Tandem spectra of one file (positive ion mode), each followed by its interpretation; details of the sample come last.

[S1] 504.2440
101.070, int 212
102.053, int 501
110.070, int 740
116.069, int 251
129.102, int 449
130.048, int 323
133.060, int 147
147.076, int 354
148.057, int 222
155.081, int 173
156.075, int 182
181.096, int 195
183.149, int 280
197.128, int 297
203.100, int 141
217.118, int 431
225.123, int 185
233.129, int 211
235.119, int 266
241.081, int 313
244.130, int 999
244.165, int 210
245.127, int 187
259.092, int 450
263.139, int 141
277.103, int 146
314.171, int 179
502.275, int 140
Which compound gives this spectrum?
C24H34N5O7+; most likely C24H33N5O7 as [M+H]+. No structure assigned. Class: Polypeptides. This scan alone may not settle the call. RT 3.8 min.
Chance of each structure for C24H33N5O7 [M+H]+: 0.17 NC(=O)CCC(NC(=O)C1CCCN1C(=O)C(Cc1ccc(O)cc1)NC(=O)C1CCCN1)C(=O)O (in silico) | 0.83 none of these

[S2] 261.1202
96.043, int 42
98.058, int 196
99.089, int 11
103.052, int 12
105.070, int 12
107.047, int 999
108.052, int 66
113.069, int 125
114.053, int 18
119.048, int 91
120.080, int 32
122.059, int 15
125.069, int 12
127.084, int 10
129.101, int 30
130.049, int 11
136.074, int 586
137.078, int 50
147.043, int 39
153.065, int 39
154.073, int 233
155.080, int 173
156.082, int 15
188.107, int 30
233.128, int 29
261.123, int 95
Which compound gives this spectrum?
Main product ions: 136.074 C8H10NO+, 107.047 C7H7O+, 98.058 C5H8NO+. [M+H]+ of C14H16N2O3; probably cyclo(tyrosyl-prolyl), O=C1NC(Cc2ccc(O)cc2)C(=O)N2CCCC12 or a near isomer. Class: Carboxylic acids and derivatives. RT 2.2 min.
Chance of each structure for C14H16N2O3 [M+H]+: 0.87 cyclo(tyrosyl-prolyl), O=C1NC(Cc2ccc(O)cc2)C(=O)N2CCCC12 | 0.04 O=C1NC2CCCN(C2=O)C1Cc1ccc(O)cc1 | 0.09 none of these

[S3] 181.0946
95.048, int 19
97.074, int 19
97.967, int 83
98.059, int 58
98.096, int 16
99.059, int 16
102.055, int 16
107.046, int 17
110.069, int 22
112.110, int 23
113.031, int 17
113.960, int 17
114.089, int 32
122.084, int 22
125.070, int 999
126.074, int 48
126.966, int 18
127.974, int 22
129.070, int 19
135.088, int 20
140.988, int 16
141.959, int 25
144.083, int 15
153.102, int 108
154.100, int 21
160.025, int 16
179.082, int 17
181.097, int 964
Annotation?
Best ion formula, uncertain: C9H13N2O2+. This scan alone may not settle the call. RT 3.4 min.

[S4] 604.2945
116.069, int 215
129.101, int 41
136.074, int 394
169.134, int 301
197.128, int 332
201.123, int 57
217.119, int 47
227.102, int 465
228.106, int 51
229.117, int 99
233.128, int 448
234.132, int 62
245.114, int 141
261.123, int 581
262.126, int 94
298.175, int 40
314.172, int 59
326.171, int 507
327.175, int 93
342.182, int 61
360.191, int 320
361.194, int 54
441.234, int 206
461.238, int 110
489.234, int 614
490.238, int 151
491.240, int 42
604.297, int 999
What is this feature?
Main product ions: 489.234 C24H33N4O7+, 197.128 C10H17N2O2+, 169.134 C9H17N2O+, 136.074 C8H10NO+. [M+H]+ of C29H41N5O9; probably beta-casochemotide-1, CC(C)C(NC(=O)C1CCCN1C(=O)C(N)Cc1ccc(O)cc1)C(=O)NC(CCC(=O)O)C(=O)N1CCCC1C(=O)O or a near isomer. Class: Polypeptides. RT 3.9 min.
Chance of each structure for C29H41N5O9 [M+H]+: 0.74 beta-casochemotide-1, CC(C)C(NC(=O)C1CCCN1C(=O)C(N)Cc1ccc(O)cc1)C(=O)NC(CCC(=O)O)C(=O)N1CCCC1C(=O)O | 0.26 none of these

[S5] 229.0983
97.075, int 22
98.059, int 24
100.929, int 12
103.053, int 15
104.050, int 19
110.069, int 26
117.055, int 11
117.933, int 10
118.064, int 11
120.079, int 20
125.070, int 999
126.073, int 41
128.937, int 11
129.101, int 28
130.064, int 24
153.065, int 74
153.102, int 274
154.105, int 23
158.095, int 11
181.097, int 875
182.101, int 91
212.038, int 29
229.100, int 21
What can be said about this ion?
Assigned ions: 153.102 C8H13N2O+, 153.065 C7H9N2O2+, 125.070 C6H9N2O+. [M+H]+ of C10H16N2O2S; a weak lead is cyclo(methionylpropyl), CSCCC1NC(=O)C2CCCN2C1=O or something close to it. RT 3.2 min.
Chance of each structure for C10H16N2O2S [M+H]+: 0.58 cyclo(methionylpropyl), CSCCC1NC(=O)C2CCCN2C1=O | 0.42 none of these

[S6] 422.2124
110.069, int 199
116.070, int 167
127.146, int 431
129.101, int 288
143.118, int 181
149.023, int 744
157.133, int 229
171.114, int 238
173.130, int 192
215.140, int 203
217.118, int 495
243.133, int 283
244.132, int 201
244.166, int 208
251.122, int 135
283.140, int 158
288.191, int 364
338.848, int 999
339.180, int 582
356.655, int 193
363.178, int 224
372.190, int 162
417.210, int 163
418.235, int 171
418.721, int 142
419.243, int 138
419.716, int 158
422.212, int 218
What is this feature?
By mass alone: 143.118 C7H15N2O+, 127.146 C9H19+, 116.070 C5H10NO2+. RT 3.6 min.

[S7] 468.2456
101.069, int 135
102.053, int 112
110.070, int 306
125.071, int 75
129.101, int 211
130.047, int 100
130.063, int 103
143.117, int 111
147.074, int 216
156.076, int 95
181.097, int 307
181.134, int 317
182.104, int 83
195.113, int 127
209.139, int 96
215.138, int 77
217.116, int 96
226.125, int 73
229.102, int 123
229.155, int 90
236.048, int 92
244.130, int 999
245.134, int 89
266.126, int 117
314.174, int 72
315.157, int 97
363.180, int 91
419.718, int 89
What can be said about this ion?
By mass alone: 102.053 C4H8NO2+, 101.069 C4H9N2O+. Candidate ion formulas, none certain: C26H34N3O5+ 0.17. RT 3.4 min.

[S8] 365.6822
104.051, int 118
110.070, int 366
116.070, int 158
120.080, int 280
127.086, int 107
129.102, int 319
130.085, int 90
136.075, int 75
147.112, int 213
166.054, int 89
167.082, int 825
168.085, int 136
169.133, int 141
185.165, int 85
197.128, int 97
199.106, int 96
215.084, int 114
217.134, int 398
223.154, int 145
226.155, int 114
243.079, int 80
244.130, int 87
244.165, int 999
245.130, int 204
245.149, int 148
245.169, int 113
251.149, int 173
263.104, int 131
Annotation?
By mass alone: 116.070 C5H10NO2+. RT 4.4 min.

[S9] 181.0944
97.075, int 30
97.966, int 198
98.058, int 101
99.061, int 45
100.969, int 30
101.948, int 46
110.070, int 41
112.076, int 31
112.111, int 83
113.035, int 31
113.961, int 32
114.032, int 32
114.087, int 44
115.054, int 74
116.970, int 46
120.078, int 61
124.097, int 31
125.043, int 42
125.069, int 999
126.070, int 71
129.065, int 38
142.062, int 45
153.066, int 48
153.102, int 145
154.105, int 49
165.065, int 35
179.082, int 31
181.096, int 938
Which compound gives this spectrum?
Best ion formula, uncertain: C9H13N2O2+. This scan alone may not settle the call. RT 3.2 min.

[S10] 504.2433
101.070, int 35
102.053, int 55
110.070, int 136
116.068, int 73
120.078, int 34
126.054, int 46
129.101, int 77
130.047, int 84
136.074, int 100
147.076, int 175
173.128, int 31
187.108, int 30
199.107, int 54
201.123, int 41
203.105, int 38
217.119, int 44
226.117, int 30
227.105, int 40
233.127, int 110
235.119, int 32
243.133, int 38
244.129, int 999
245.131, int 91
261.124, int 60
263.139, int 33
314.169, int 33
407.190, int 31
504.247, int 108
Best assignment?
C24H34N5O7+; most likely C24H33N5O7 as [M+H]+. No structure assigned. Class: Polypeptides. This scan alone may not settle the call. RT 3.9 min.
Chance of each structure for C24H33N5O7 [M+H]+: 0.19 NC(=O)CCC(NC(=O)C1CCCN1C(=O)C(Cc1ccc(O)cc1)NC(=O)C1CCCN1)C(=O)O (in silico) | 0.81 none of these

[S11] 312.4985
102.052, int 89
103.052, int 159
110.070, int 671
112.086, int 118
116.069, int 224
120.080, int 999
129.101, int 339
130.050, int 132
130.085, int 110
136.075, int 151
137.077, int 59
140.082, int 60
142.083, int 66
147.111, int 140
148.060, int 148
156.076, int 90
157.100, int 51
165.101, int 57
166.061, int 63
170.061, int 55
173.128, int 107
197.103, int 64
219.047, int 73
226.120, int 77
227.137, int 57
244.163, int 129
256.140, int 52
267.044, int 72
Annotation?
By mass alone: 102.052 C4H8NO2+. RT 3.4 min.

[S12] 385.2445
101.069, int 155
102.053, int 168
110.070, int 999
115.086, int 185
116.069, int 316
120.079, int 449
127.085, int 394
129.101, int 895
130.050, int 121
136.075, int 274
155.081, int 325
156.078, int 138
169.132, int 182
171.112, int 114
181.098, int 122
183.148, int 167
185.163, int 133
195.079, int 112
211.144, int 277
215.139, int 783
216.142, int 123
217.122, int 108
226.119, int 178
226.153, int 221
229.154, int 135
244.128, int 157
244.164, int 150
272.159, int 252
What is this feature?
C18H33N4O5+; most likely C18H32N4O5 as [M+H]+. No structure assigned. This scan alone may not settle the call. RT 4.1 min.
Chance of each structure for C18H32N4O5 [M+H]+: 0.07 CC(C)CC(N)C(=O)NCC(=O)N1CCCC1C(=O)NC(C(=O)O)C(C)C (in silico) | 0.05 CCC(C)C(N)C(=O)NCC(=O)N1CCCC1C(=O)NC(C(=O)O)C(C)C (in silico) | 0.88 none of these

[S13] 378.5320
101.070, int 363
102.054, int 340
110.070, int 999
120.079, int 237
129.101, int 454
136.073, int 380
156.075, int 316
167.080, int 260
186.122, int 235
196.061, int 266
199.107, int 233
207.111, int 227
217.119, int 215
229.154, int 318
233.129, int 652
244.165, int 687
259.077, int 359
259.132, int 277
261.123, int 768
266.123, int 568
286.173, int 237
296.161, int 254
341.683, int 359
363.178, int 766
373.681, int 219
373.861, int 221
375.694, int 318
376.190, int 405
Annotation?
By mass alone: 102.054 C4H8NO2+, 101.070 C4H9N2O+. RT 3.4 min.

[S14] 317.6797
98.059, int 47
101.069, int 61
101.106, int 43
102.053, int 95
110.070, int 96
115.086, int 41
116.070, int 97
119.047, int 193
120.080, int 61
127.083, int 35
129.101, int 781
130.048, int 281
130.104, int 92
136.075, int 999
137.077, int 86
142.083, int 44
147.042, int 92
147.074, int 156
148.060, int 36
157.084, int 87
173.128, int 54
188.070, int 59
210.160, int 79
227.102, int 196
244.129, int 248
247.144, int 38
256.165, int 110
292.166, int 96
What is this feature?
By mass alone: 116.070 C5H10NO2+, 102.053 C4H8NO2+, 101.069 C4H9N2O+. RT 3.2 min.

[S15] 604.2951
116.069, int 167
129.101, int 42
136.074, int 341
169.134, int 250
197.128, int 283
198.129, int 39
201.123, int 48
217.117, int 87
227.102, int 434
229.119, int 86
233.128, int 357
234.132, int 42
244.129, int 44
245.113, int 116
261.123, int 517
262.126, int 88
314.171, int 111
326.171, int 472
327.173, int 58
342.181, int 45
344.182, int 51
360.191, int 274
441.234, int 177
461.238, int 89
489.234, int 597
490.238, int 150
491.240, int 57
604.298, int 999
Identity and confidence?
Peaks explained: 489.234 C24H33N4O7+, 197.128 C10H17N2O2+, 136.074 C8H10NO+. [M+H]+ of C29H41N5O9; probably beta-casochemotide-1, CC(C)C(NC(=O)C1CCCN1C(=O)C(N)Cc1ccc(O)cc1)C(=O)NC(CCC(=O)O)C(=O)N1CCCC1C(=O)O or a near isomer. Class: Polypeptides. RT 4.1 min.
Chance of each structure for C29H41N5O9 [M+H]+: 0.73 beta-casochemotide-1, CC(C)C(NC(=O)C1CCCN1C(=O)C(N)Cc1ccc(O)cc1)C(=O)NC(CCC(=O)O)C(=O)N1CCCC1C(=O)O | 0.27 none of these

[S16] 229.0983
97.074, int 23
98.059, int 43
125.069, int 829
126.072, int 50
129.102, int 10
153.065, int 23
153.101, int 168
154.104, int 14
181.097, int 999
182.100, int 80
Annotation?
Fragment formulas: 153.101 C8H13N2O+, 125.069 C6H9N2O+, 98.059 C5H8NO+. The ion is C10H17N2O2S+. RT 3.2 min.

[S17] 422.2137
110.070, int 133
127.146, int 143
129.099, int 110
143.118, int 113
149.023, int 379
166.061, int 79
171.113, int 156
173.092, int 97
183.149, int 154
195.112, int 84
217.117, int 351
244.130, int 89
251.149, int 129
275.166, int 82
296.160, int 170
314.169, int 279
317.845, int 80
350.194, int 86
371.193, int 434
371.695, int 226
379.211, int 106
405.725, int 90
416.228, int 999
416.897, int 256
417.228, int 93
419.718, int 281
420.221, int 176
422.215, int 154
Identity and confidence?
By mass alone: 127.146 C9H19+. RT 3.7 min.

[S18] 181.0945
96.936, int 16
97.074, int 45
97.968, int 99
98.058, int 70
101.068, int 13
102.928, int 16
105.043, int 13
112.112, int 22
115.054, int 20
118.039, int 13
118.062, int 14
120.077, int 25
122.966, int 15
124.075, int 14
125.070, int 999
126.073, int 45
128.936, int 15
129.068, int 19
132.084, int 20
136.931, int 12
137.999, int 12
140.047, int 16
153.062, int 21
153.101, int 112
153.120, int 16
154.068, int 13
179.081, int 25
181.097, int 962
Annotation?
Best ion formula, uncertain: C9H13N2O2+. This scan alone may not settle the call. RT 3.3 min.

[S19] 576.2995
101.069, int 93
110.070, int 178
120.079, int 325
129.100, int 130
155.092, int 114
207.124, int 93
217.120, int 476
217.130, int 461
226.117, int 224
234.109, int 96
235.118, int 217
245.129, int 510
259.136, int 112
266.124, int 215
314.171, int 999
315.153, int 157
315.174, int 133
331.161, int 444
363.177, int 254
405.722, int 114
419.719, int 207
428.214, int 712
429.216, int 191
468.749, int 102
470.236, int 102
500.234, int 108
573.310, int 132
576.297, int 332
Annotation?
Best ion formula, uncertain: C28H42N5O8+. This scan alone may not settle the call. RT 3.3 min.

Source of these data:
Listed for the study as a whole: Xenorhabdus, Photorhabdus
Mass spectrometer: impact
Preparation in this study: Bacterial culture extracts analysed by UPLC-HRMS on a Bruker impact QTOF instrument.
Study: Xenorhabdus Photorhabdus GoetheUni
Accession: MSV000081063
